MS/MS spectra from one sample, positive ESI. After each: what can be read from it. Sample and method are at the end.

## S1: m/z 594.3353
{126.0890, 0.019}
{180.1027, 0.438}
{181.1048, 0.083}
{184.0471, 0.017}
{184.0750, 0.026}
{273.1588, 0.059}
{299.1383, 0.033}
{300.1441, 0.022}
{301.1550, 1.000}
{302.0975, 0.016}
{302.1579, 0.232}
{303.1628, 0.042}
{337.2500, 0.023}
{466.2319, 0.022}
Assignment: Composition C33H45N4O6+; not identified further. Class: Tetrapyrroles and derivatives. The selected precursor is its M+1 isotope peak. Confidence 0.94. Observed at 4.1 min.

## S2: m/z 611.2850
{146.0592, 0.174}
{179.1498, 0.110} (C6H19N4O2+)
{199.1391, 0.102}
{202.0838, 1.000}
{209.1181, 0.141} (C12H17O3+)
{311.1336, 0.438}
{312.1495, 0.160}
{313.1523, 0.763}
{314.1552, 0.099}
{315.1668, 0.127}
{323.1386, 0.226}
{325.1528, 0.212}
{462.2703, 0.162}
{463.2648, 0.162}
Assignment: [M+Na]+ of C33H40N4O6; a weak lead is C=CC1=C(C)C(Cc2[nH]c(Cc3[nH]c(C=C4NC(=O)C(C)=C4CC)c(C)c3CCC(=O)O)c(CCC(=O)O)c2C)NC1=O or something close to it. Class: Tetrapyrroles and derivatives. Another ion of the same compound would help confirm this. Confidence 0.50. Observed at 4.0 min.

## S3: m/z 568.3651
{53.0096, 0.069}
{97.1008, 0.064} (C7H13+)
{101.1011, 0.066}
{132.0452, 0.072} (C8H6NO+)
{136.0798, 0.061} (C5H14NOS+)
{148.0059, 0.064} (C4H6NO3S+)
{149.0952, 0.088} (C10H13O+)
{165.0912, 1.000} (C10H13O2+)
{166.0972, 0.188}
{187.1101, 0.074}
{218.1551, 0.058} (C14H20NO+)
{276.1227, 0.061} (C15H18NO4+)
{407.3000, 0.058} (C25H43O2S+ (loss of C6H11NO4))
{511.2791, 0.107}
Assignment: Ion formula probably C31H54NO6S+. Confidence 0.56. Observed at 4.0 min.

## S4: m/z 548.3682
{77.0415, 0.093}
{98.9740, 0.097}
{105.1118, 0.095}
{107.0860, 0.177} (C8H11+)
{133.0631, 0.093}
{140.0688, 0.090}
{184.0734, 1.000} (C5H15NO4P+)
{208.0011, 0.122} (C5H7NO6P+)
{237.0386, 0.102}
{365.3053, 0.100} (C23H41O3+ (loss of C5H14NO4P))
{398.3555, 0.100}
{417.1367, 0.093}
{483.3403, 0.093}
{530.3563, 0.097}
Assignment: Probably LPC 20:2, C28H54NO7P, as [M+H]+. Confidence 0.76. Observed at 4.1 min.

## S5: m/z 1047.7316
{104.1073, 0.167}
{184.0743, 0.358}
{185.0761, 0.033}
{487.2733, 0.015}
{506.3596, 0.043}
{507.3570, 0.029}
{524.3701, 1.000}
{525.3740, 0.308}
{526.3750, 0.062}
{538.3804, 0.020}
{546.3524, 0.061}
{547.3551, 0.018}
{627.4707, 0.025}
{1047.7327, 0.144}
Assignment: Composition C52H109N2O14P2+; not identified further. Some main peaks are unassigned, so the spectrum may be mixed. Observed at 4.3 min.

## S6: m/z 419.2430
{95.0875, 0.263}
{133.1019, 0.129} (C10H13+)
{145.1009, 0.159} (C11H13+)
{147.1160, 0.178} (C11H15+)
{151.0762, 0.207} (C9H11O2+)
{154.0658, 0.290}
{163.1509, 0.187}
{182.0592, 0.147}
{187.0761, 0.200} (C12H11O2+)
{195.1036, 0.160}
{197.0820, 1.000} (C10H13O4+)
{205.0879, 0.144} (C12H13O3+)
{231.1010, 0.156} (C14H15O3+ (loss of C10H20O3))
{235.0949, 0.151}
Assignment: Ion formula probably C24H35O6+. Confidence 0.52. Observed at 4.1 min.

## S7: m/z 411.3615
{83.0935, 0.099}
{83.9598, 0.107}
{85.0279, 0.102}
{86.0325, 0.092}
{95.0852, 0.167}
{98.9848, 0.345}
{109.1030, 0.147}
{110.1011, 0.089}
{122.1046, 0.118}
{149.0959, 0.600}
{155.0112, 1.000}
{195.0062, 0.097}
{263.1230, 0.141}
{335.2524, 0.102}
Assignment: Ion formula probably C29H47O+. This scan alone may not settle the call. Some main peaks are unassigned, so the spectrum may be mixed. Observed at 4.2 min.

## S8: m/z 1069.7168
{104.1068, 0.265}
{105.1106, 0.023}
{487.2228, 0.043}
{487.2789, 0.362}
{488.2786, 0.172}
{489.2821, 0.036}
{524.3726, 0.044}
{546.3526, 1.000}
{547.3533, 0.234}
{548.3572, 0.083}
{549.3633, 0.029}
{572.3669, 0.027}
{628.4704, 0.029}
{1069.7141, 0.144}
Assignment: Composition C52H108N2NaO14P2+; not identified further. Some main peaks are unassigned, so the spectrum may be mixed. Observed at 4.3 min.

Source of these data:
Species: Mus musculus
Instrument: impact
Genotype: ApoE knockout
Material: feces
Project: ApoE-Knockout Mice Hypoxia Antibiotics
